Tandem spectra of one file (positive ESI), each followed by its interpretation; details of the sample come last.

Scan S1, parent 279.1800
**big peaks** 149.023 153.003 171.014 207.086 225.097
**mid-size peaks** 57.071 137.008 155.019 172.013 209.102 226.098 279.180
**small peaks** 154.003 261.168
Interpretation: By mass alone: 57.071 C4H9+. Retention time: 2016 s.

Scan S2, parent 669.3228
**big peaks** 253.169 [C9H25N4O2S+] 334.158
**mid-size peaks** 170.096 [C12H12N+] 187.123 [C12H15N2+] 270.196 290.108 [C13H16N5OS+] 299.121 317.131 336.173 338.177 [C21H24NO3+] 370.167 505.261 567.208 669.325 [C34H49N6O4S2+ (precursor)]
Interpretation: Best ion formula, uncertain: C34H49N6O4S2+. Confidence 0.62. Retention time: 588 s.

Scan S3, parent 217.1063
**big peaks** 69.070 [C5H9+] 89.060 [C4H9O2+] 90.948 111.044 [C6H7O2+] 111.117 [C8H15+] 128.951 146.961 149.961 155.070 [C8H11O3+] 157.966 173.081 [C8H13O4+] 175.976 217.107 [C10H17O5+ (precursor)]
**mid-size peaks** 176.984
Interpretation: C10H17O5+; most likely C10H16O5 as [M+H]+. No structure assigned. Confidence 0.82. Retention time: 122 s.
Chance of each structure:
  Lactone G (AA-DEG), O=C1CCCCC(=O)OCCOCCO1 as [M+H]+ 0.30
  bis(2-hydroxyethyl) hexanedioate, O=C(CCCCC(=O)OCCO)OCCO as [M+H-H2O]+ 0.10
  6-[2-(2-hydroxyethoxy)ethoxy]-6-oxohexanoic acid, O=C(O)CCCCC(=O)OCCOCCO as [M+H-H2O]+ 0.03
  something else 0.57

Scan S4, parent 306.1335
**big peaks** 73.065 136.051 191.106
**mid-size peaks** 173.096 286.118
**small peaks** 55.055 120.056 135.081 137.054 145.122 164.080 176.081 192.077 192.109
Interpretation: By mass alone: 173.096 C12H13O+, 136.051 C6H6N3O+, 73.065 C4H9O+. Retention time: 1248 s.

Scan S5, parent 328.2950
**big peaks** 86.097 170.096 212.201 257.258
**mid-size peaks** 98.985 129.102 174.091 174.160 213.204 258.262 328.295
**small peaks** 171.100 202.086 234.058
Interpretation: By mass alone: 174.160 C8H20N3O+, 129.102 C6H13N2O+, 86.097 C5H12N+. Possible markers: 86.097 (leucine or isoleucine immonium). Retention time: 1350 s.

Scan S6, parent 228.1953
**big peaks** 69.070 [C5H9+] 81.070 [C6H9+] 83.086 [C6H11+] 88.022 95.086 [C7H11+] 97.101 [C7H13+] 109.101 [C8H13+] 133.101 [C10H13+] 175.148 [C13H19+] 193.159 [C13H21O+]
**mid-size peaks** 67.055 [C5H7+] 119.085 [C9H11+] 151.148 [C11H19+] 202.068
Interpretation: C13H26NO2+; most likely C13H25NO2 as [M+H]+. No structure assigned. Confidence 0.93. Retention time: 1048 s.
Chance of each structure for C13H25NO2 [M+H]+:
  13-aminotridec-8-enoic acid, NCCCCC=CCCCCCCC(=O)O 0.49
  something else 0.51

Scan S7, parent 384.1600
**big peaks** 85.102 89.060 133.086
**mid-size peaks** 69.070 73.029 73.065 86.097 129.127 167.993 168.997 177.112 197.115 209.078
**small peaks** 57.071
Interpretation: Ranked ion formulas (unconfirmed): C13H26N3O10+ (81% of fragment height). By mass alone: 133.086 C6H13O3+, 129.127 C8H17O+, 89.060 C4H9O2+, 86.097 C5H12N+, 85.102 C6H13+, 73.065 C4H9O+, 73.029 C3H5O2+, 69.070 C5H9+. Possible markers: 133.086 (polyethylene glycol unit), 89.060 (polyethylene glycol unit). Retention time: 917 s.

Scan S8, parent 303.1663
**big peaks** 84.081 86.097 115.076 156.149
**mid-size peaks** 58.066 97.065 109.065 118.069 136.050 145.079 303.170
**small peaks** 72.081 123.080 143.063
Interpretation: By mass alone: 156.149 C8H18N3+, 115.076 C6H11O2+, 109.065 C7H9O+, 97.065 C6H9O+, 86.097 C5H12N+, 84.081 C5H10N+. Possible markers: 86.097 (leucine or isoleucine immonium), 84.081 (lysine or pipecolate immonium). Retention time: 505 s.

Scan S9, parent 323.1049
**big peaks** 84.081 [C5H10N+] 86.097 [C5H12N+] 220.990 323.106 [C15H19N2O4S+ (precursor)]
**mid-size peaks** 69.070 [C5H9+] 98.984 161.997 185.901 203.912 205.000 221.993 250.017 [C11H8NO4S+] 265.893 306.079 [C15H16NO4S+]
Interpretation: Best ion formula, uncertain: C15H19N2O4S+. Confidence 0.71. Retention time: 250 s.

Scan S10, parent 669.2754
**big peaks** 335.142 [C23H17N3+•]
**mid-size peaks** 84.081 [C5H10N+] 170.096 [C12H12N+] 171.104 [C12H13N+•] 186.091 [C12H12NO+] 317.131 [C9H25N4O4S2+] 336.145
**small peaks** 157.088 172.076 174.091 [C11H12NO+] 187.095 234.058
Interpretation: Tentatively 1-[5-(dimethylamino)naphthalen-1-yl]sulfonylpiperidin-3-ol, CN(C)c1cccc2c(S(=O)(=O)N3CCCC(O)C3)cccc12 or a related isomer (C17H22N2O3S, [2M+H]+). This ion alone may not settle the call. Confidence 0.51. Retention time: 1213 s.

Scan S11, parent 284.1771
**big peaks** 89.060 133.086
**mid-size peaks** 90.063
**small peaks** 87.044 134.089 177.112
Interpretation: Unknown. Retention time: 351 s.

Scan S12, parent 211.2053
**big peaks** 57.071 [C4H9+] 67.055 [C5H7+] 71.086 [C5H11+] 81.070 [C6H9+] 85.102 [C6H13+] 95.086 [C7H11+]
**mid-size peaks** 55.055 [C4H7+] 69.071 [C5H9+] 83.086 [C6H11+] 109.101 [C8H13+]
**small peaks** 97.102 123.117 149.060 168.077
Interpretation: Tentatively Myristic acid, CCCCCCCCCCCCCC(=O)O or a related isomer (C14H28O2, [M+H-H2O]+). Likely class: Fatty Acyls. Confidence 0.55. Retention time: 2292 s.
Chance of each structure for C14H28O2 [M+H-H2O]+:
  Myristic acid, CCCCCCCCCCCCCC(=O)O 0.35
  2-hydroxytetradecan-5-one, CCCCCCCCCC(=O)CCC(C)O 0.08
  1-hydroxytetradecan-4-one, CCCCCCCCCCC(=O)CCCO 0.05
  something else 0.52

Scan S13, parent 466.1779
**big peaks** 170.096 [C12H12N+] 174.091 [C11H12NO+]
**mid-size peaks** 146.096 [C10H12N+] 186.091 [C12H12NO+] 202.086 [C12H12NO2+] 234.058 [C12H12NO2S+] 466.179 [C25H28N3O4S+ (precursor)]
**small peaks** 72.045 131.049 [C9H7O+] 159.067 160.075 171.101 184.075 206.063
Interpretation: Best ion formula, uncertain: C25H28N3O4S+. Confidence 0.74. Retention time: 1552 s.

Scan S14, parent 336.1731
**big peaks** 86.097 [C5H12N+] 170.096 [C12H12N+] 174.091 234.058 336.175 [C25H22N+ (precursor)]
**mid-size peaks** 84.081 [C5H10N+] 146.096 [C10H12N+] 171.101 172.112 [C12H14N+] 186.091 202.086 319.147
**small peaks** 131.049 175.094
Interpretation: Best ion formula, uncertain: C25H22N+. May be an in-source fragment. Confidence 0.87. Retention time: 1576 s.

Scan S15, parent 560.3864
**big peaks** 86.097 [C5H12N+] 336.174 [C17H26N3O2S+]
**mid-size peaks** 57.071 [C4H9+] 71.086 [C5H11+] 85.102 [C6H13+] 123.117 [C9H15+] 170.096 [C12H12N+] 174.091 [C11H12NO+] 234.058 [C12H12NO2S+] 319.147 [C17H23N2O2S+] 337.176 560.388 [C32H54N3O3S+ (precursor)]
**small peaks** 69.070 [C5H9+] 111.117 [C8H15+]
Interpretation: C32H54N3O3S+; most likely C32H53N3O3S as [M+H]+. No structure assigned. Likely class: Naphthalenes. Confidence 0.80. Retention time: 2398 s.

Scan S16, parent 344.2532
**big peaks** 129.102 [C6H13N2O+] 228.159 [C12H22NO3+] 273.217
**mid-size peaks** 198.149 [C11H20NO2+] 229.163
**small peaks** 86.097 97.065 [C6H9O+] 115.076 123.081 130.106 174.160 [C8H20N3O+] 274.222 299.196 344.254 [C17H34N3O4+ (precursor)]
Interpretation: C17H34N3O4+; most likely C17H33N3O4 as [M+H]+. No structure assigned. Confidence 0.77. Retention time: 548 s.

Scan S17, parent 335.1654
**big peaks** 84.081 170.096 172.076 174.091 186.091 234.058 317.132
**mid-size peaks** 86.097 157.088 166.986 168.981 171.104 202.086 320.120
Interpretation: By mass alone: 86.097 C5H12N+, 84.081 C5H10N+. Possible markers: 84.081 (lysine or pipecolate immonium). Retention time: 1299 s.

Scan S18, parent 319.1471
**big peaks** 136.051 172.075 [C11H10NO+] 174.091 [C11H12NO+] 319.149 [C17H23N2O2S+ (precursor)]
**mid-size peaks** 57.070 [C4H9+] 69.070 [C5H9+] 84.081 [C5H10N+] 86.097 [C5H12N+] 95.085 [C7H11+] 98.984 109.101 [C8H13+] 113.060 [C6H9O2+] 123.080 [C8H11O+] 167.993
Interpretation: Best ion formula, uncertain: C17H23N2O2S+. The call may need more than this one scan. Confidence 0.61. Retention time: 1299 s.

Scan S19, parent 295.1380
**big peaks** 73.029 [C3H5O2+] 89.060 [C4H9O2+]
**mid-size peaks** 99.044 [C5H7O2+] 133.086 [C6H13O3+]
**small peaks** 59.050 73.065 74.032 117.091 123.081 136.050 177.112 207.016 207.099 237.109
Interpretation: Best ion formula, uncertain: C12H23O8+. Confidence 0.65. Retention time: 498 s.
Chance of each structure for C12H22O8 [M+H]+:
  O=COCCOCCOCCOCCOCCOC=O (in silico) 0.13
  O=C(O)CCOCCOCCOCCOCCC(=O)O 0.06
  something else 0.81

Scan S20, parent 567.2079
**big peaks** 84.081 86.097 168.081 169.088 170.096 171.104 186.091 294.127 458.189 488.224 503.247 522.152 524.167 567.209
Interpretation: Losses from the precursor: C2H7N to 522.152. By mass alone: 86.097 C5H12N+, 84.081 C5H10N+. Possible markers: 84.081 (lysine or pipecolate immonium). Retention time: 1739 s.

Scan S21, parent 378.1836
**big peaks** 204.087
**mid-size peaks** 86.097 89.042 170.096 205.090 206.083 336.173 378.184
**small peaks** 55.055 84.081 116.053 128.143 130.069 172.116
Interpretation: Ion formula C19H28N3O3S+; adduct and structure open. This scan alone may not settle the call. Retention time: 1107 s.

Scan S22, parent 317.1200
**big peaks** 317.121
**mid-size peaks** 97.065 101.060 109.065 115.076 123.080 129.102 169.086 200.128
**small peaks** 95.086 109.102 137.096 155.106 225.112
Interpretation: Ranked ion formulas (unconfirmed): C10H17N6O6+ (82% of fragment height). By mass alone: 137.096 C9H13O+, 129.102 C6H13N2O+, 123.080 C8H11O+, 115.076 C6H11O2+, 109.102 C8H13+, 109.065 C7H9O+, 101.060 C5H9O2+, 97.065 C6H9O+, 95.086 C7H11+. Retention time: 500 s.

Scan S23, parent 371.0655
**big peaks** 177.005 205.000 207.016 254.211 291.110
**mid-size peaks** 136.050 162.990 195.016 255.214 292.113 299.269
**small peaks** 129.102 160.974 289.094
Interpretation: Losses from the precursor: SO3 to 291.110. By mass alone: 136.050 C6H6N3O+. Retention time: 784 s.

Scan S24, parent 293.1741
**big peaks** 57.071 [C4H9+] 71.086 [C5H11+] 105.034 [C7H5O+] 181.049 [C9H9O4+]
**mid-size peaks** 91.055 [C7H7+] 93.070 [C7H9+] 149.023 [C8H5O3+] 182.053 293.174 [C17H25O4+ (precursor)]
**small peaks** 95.049 106.037 137.060 163.039 261.148
Interpretation: Tentatively 4-O-(2-ethylhexyl) 1-O-methyl benzene-1,4-dicarboxylate, CCCCC(CC)COC(=O)c1ccc(C(=O)OC)cc1 or a related isomer (C17H24O4, [M+H]+). Likely class: Benzene and substituted derivatives. Confidence 0.51. Retention time: 2241 s.
Chance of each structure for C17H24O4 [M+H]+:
  4-O-(2-ethylhexyl) 1-O-methyl benzene-1,4-dicarboxylate, CCCCC(CC)COC(=O)c1ccc(C(=O)OC)cc1 0.27
  1-O-methyl 4-O-octyl benzene-1,4-dicarboxylate, CCCCCCCCOC(=O)c1ccc(C(=O)OC)cc1 0.18
  something else 0.55

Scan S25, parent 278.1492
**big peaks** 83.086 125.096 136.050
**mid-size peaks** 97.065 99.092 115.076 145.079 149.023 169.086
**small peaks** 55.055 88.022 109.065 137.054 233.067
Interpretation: Ranked ion formulas (unconfirmed): C14H20N3O3+ (77% of fragment height). The first would be C14H19N3O3 as [M+H]+. Assuming C14H20N3O3+: fragments: 169.086 C9H13O3+, 149.023 C8H5O3+, 136.050 C6H6N3O+, 125.096 C8H13O+, 115.076 C6H11O2+, 99.092 C5H11N2+, 97.065 C6H9O+, 83.086 C6H11+. Retention time: 483 s.

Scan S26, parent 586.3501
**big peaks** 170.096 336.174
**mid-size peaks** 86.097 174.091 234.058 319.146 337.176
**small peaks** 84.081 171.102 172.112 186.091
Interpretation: By mass alone: 174.091 C11H12NO+, 86.097 C5H12N+. Retention time: 645 s.

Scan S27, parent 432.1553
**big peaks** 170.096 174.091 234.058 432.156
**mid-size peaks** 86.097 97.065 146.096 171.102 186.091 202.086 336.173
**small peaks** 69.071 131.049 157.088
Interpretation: By mass alone: 170.096 C12H12N+, 146.096 C10H12N+, 97.065 C6H9O+, 86.097 C5H12N+. Retention time: 1357 s.

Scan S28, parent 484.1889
**big peaks** 170.096 [C12H12N+] 174.091 [C11H12NO+] 234.058 [C12H12NO2S+] 336.173 [C22H24O3+•]
**mid-size peaks** 84.081 [C5H10N+] 86.097 [C5H12N+] 126.091 [C7H12NO+] 146.096 [C10H12N+] 149.023 [C8H5O3+] 171.103 186.091 [C12H12NO+] 202.086 [C12H12NO2+] 234.023 [C11H8NO3S+] 319.147
Interpretation: Best ion formula, uncertain: C25H30N3O5S+. Confidence 0.65. Retention time: 1012 s.

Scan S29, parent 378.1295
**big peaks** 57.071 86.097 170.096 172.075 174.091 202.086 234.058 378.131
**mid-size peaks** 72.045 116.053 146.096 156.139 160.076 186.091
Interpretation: By mass alone: 160.076 C10H10NO+, 156.139 C9H18NO+, 86.097 C5H12N+, 72.045 C3H6NO+. Retention time: 2398 s.

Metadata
Source given for the study: environmental samples
Method: carboxylic derivatization
Title: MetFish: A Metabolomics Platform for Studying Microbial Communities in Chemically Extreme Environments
